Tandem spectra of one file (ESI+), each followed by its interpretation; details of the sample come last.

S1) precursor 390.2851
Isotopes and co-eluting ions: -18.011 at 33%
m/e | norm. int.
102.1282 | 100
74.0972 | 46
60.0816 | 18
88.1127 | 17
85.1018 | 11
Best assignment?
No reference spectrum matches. Candidate ion formulas, none certain: C20H40NO6+ 0.85. Low-mass fragments fit 102.1282 C6H16N+, 88.1127 C5H14N+, 85.1018 C6H13+, 74.0972 C4H12N+. RT 16.4 min. Collision energy 30.

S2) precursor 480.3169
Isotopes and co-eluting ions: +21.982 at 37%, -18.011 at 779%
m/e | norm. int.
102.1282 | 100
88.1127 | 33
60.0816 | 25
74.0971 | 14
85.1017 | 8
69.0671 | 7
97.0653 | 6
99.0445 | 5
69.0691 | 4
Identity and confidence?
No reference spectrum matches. Candidate ion formulas, none certain: C23H46NO9+ 0.70. Assuming C23H46NO9+: peaks explained: 99.0445 C5H7O2+, 97.0653 C6H9O+, 85.1017 C6H13+. RT 15.9 min. Collision energy 30.

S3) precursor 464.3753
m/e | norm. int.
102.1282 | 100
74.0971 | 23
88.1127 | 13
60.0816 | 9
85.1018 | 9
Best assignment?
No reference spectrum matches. Candidate ion formulas, none certain: C28H50NO4+ 0.49. Low-mass fragments fit 102.1282 C6H16N+, 88.1127 C5H14N+, 85.1018 C6H13+, 74.0971 C4H12N+. The spectrum may be mixed. RT 16.5 min. Collision energy 30.

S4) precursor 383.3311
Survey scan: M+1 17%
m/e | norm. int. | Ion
383.3308 | 100 | C27H43O+ precursor
247.2420 | 24 | C18H31+
81.0705 | 13 | C6H9+
95.0860 | 10 | C7H11+
163.1481 | 9 | C12H19+
135.1169 | 7 | C10H15+
161.0961 | 7 | C11H13O+
175.1120 | 6 | C12H15O+
109.1017 | 4 | C8H13+
149.1327 | 4 | C11H17+
97.0653 | 4 | C6H9O+
121.1016 | 4 | C9H13+
57.0707 | 4 | C4H9+
163.1118 | 4 | C11H15O+
123.1171 | 3 | C9H15+
102.1283 | 3 | 
191.1795 | 3 | C14H23+
83.0861 | 3 | C6H11+
111.1173 | 3 | C8H15+
71.0862 | 3 | C5H11+
149.0962 | 3 | C10H13O+
107.0859 | 3 | C8H11+
365.3202 | 3 | C27H41+
97.1017 | 3 | C7H13+
151.1482 | 3 | C11H19+
69.0707 | 3 | C5H9+
165.1635 | 3 | C12H21+
137.1326 | 2 | C10H17+
What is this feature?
Likely formula C27H42O ([M+H]+, ion C27H43O+). Class: Steroids and steroid derivatives. (p = 0.81). RT 16.3 min. Collision energy 30.
Candidates for C27H42O [M+H]+, with the chance of each: 0.30 CC(C)CCCC(C)C1CCC2C3=CC=C4CC(=O)CCC4(C)C3CCC21C; 0.70 not listed

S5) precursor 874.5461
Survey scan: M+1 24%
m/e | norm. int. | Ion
311.2579 | 100 | C19H35O3+
81.0706 | 41 | C6H9+
95.0861 | 39 | C7H11+
597.4886 | 32 | C39H65O4+
121.1015 | 27 | C9H13+
91.0549 | 25 | C7H7+
67.0549 | 25 | C5H7+
69.0312 | 25 | 
119.0856 | 23 | C9H11+
83.0861 | 23 | C6H11+
109.1016 | 22 | C8H13+
97.1016 | 19 | C7H13+
237.2211 | 18 | C16H29O+
79.0549 | 18 | C6H7+
133.1012 | 18 | C10H13+
69.0706 | 18 | C5H9+
184.0734 | 17 | C5H15NO4P+
105.0703 | 17 | C8H9+
203.1793 | 16 | C15H23+
135.1170 | 14 | C10H15+
131.0856 | 13 | C10H11+
117.0704 | 12 | C9H9+
102.1281 | 7 | 
93.0705 | 7 | C7H9+
149.1325 | 6 | C11H17+
123.1171 | 6 | C9H15+
147.1172 | 6 | C11H15+
365.2679 | 6 | C22H37O4+
What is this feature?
Likely the lipid PI 36:5 (C45H77O13P, [M+NH4]+). (p = 0.88). RT 15.7 min. Collision energy 30.

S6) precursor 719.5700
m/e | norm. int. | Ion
184.0735 | 100 | C5H15NO4P+
86.0970 | 6 | C5H12N+
What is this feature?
Tentative composition C39H80N2O7P+. (p = 0.76). RT 16.0 min. Collision energy 30.

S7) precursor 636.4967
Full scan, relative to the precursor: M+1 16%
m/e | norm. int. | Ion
184.0735 | 100 | C5H15NO4P+
102.1282 | 8 | C6H16N+
86.0971 | 5 | C5H12N+
88.1127 | 4 | 
60.0815 | 3 | 
Best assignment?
Likely formula C34H70NO7P ([M+H]+, ion C34H71NO7P+). (p = 0.81). RT 15.7 min. Collision energy 30.

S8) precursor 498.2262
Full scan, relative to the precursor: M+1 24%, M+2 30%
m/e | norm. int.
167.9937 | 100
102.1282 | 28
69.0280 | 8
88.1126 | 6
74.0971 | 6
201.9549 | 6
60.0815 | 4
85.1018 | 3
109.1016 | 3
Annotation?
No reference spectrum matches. No confident formula. Low-mass fragments fit 102.1282 C6H16N+, 88.1126 C5H14N+, 74.0971 C4H12N+. RT 15.7 min. Collision energy 30.

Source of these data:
Organism: Homo sapiens
Instrument: Thermo Q Exactive Orbitrap
This injection: strain: MiaPaCa-2; extract: methanol/MTBE/water lipid extraction (upper MTBE phase); material: pancreatic cancer cells; chromatography: Reversed phase; Cadenza CD-C18 HPLC column (3.0 μm) 2.0 mm i.d. x 150 mm length (Imtakt, CD025)
Data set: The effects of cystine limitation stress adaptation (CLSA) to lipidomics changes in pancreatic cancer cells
